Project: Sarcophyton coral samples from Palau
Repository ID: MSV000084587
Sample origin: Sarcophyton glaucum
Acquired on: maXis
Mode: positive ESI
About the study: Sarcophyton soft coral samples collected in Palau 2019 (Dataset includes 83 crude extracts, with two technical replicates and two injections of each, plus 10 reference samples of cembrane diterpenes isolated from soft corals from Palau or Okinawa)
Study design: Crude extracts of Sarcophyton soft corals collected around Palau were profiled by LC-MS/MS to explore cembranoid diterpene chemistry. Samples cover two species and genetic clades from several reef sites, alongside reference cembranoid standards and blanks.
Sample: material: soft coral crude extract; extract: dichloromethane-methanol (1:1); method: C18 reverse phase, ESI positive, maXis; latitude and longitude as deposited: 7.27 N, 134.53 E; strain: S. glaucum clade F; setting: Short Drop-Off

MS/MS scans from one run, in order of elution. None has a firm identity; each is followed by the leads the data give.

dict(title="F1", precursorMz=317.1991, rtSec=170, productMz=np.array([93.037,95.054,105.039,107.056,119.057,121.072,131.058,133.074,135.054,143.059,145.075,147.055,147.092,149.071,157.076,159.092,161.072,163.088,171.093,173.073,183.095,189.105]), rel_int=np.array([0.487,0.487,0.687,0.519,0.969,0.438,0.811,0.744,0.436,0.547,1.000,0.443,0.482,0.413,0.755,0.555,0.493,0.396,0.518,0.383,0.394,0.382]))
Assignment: Low-mass fragments fit 157.076 C10H9N2+. Formula: undetermined. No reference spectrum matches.

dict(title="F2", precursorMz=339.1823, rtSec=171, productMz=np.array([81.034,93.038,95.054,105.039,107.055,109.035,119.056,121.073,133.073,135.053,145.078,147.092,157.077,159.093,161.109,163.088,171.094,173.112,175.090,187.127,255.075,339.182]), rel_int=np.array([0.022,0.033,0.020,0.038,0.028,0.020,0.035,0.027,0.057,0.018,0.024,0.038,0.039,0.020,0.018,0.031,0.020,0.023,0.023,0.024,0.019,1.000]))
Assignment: Ion formula probably C18H27O6+. Possibly formed in the source.

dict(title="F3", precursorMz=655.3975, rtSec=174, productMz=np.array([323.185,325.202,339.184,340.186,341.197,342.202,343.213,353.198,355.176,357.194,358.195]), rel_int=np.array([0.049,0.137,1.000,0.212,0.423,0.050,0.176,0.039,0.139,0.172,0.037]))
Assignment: Peaks explained: 341.197 C18H29O6+, 325.202 C18H29O5+, 323.185 C18H27O5+. Ion formula probably C40H56NaO6+.
